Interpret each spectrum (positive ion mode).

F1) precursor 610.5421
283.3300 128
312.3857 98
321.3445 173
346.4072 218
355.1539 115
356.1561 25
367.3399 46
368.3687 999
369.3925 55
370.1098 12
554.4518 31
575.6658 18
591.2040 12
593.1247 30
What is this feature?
Composition C37H72NO5+; not identified further. This scan alone may not settle the call. Retention 1378 s.

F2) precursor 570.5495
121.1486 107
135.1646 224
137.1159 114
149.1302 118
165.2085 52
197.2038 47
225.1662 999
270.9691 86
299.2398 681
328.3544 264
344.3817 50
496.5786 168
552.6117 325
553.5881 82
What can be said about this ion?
Best ion formula, uncertain: C35H72NO4+. This scan alone may not settle the call. Much of the strong signal is not assigned to this ion. Retention 1378 s.

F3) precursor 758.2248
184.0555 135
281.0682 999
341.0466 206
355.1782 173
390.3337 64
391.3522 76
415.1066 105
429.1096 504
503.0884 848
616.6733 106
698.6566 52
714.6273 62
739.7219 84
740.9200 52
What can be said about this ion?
Reads as siloxane background ion. This scan alone may not settle the call. Confidence 0.93. Retention 1382 s.

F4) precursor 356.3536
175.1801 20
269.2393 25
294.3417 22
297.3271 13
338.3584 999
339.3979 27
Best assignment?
Composition C22H46NO2+; not identified further. Much of the strong signal is not assigned to this ion. Retention 1384 s.

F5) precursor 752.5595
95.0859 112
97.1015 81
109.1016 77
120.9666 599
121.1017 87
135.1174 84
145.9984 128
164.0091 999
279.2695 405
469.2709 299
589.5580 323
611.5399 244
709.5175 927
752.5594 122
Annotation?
C41H80NNaO7P+; most likely C41H80NO7P as [M+Na]+. No structure assigned. Class: Glycerophospholipids. This scan alone may not settle the call. Confidence 0.85. Retention 1385 s.
Peak assignments: 95.0859: C7H11+ | 97.1015: C7H13+ | 109.1016: C8H13+ | 121.1017: C9H13+ | 135.1174: C10H15+ | 145.9984: C2H6NNaO3P+ | 164.0091: C2H8NNaO4P+ | 279.2695: C19H35O+ | 469.2709: C23H43NaO6P+ | 589.5580: C39H73O3+ | 611.5399: C39H72NaO3+ | 709.5175: C39H75NaO7P+ (C2H5N lost) | 752.5594: precursor

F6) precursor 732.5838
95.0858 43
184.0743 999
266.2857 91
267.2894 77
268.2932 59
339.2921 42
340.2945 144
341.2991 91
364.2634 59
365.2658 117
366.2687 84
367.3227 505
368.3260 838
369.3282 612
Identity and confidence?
Best ion formula, uncertain: C41H81NO7P+. The selected precursor is its M+2 isotope peak. Retention 1386 s.

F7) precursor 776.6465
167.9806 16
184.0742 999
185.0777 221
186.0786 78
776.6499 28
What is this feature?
Probably PC O-36:1, C44H88NO7P, as [M+H]+. The selected precursor is its M+2 isotope peak. Confidence 0.77. Retention 1390 s.

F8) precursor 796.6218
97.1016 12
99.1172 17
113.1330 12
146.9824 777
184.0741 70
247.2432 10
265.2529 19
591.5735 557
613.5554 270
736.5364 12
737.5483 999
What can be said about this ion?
Best ion formula, uncertain: C44H88NNaO7P+. Class: Glycerophospholipids. Confidence 0.80. Retention 1391 s.
Peak assignments: 146.9824: C2H5NaO4P+ | 591.5735: C39H75O3+ | 613.5554: C39H74NaO3+ | 737.5483: C41H79NaO7P+ (C3H9N lost)

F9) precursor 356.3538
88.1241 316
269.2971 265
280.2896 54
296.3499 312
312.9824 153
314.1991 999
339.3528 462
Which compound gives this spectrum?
Best ion formula, uncertain: C22H46NO2+. Retention 1393 s.

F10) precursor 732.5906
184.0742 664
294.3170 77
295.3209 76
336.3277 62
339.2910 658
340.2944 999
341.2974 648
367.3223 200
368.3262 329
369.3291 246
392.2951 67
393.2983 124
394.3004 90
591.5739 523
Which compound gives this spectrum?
Best ion formula, uncertain: C41H83NO7P+. Class: Glycerophospholipids. Confidence 0.81. Retention 1396 s.
Peak assignments: 184.0742: C5H15NO4P+ | 294.3170: C20H40N+ | 336.3277: C22H42NO+ | 339.2910: C21H39O3+ | 367.3223: C23H43O3+ | 392.2951: C20H43NO4P+ | 591.5739: C39H75O3+

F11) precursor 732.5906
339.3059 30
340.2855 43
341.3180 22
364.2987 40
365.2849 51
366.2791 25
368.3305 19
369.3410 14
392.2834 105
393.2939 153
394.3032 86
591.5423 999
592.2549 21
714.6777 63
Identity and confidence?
Best ion formula, uncertain: C41H83NO7P+. This scan alone may not settle the call. Retention 1396 s.

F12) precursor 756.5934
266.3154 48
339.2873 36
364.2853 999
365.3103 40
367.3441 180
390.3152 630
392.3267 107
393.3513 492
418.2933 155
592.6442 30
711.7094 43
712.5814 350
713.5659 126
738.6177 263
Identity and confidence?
Tentatively the lipid PE 38:1 (C43H84NO8P, [M+H-H2O]+). Confidence 0.51. Retention 1397 s.
Peak assignments: 364.2853: C22H38NO3+ | 390.3152: C21H45NO3P+ | 393.3513: C22H50O3P+

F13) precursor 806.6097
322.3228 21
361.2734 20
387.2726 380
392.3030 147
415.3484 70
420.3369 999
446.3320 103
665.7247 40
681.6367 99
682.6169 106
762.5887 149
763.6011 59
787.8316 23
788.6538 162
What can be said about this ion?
Best ion formula, uncertain: C47H85NO7P+. This scan alone may not settle the call. Confidence 0.70. Retention 1400 s.
Peak assignments: 682.6169: C45H80NO3+ | 763.6011: C46H84O6P+ (HNCO lost)

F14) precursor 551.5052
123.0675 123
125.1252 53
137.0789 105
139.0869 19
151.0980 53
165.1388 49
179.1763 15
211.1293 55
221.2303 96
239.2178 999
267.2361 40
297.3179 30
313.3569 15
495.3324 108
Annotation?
Composition C35H67O4+; not identified further. This scan alone may not settle the call. Much of the strong signal is not assigned to this ion. Retention 1402 s.

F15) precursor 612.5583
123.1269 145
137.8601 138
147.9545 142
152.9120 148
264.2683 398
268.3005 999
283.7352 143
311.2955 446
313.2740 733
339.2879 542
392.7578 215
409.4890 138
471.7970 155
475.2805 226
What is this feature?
Composition C37H74NO5+; not identified further. Retention 1406 s.

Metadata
Organism or sample type: Homo sapiens
Acquired on: LTQ Orbitrap Velos
Run details: material: cells; treatment: viral protein NSP13 plasmid; time: 48 h; strain: HEK293T
Title: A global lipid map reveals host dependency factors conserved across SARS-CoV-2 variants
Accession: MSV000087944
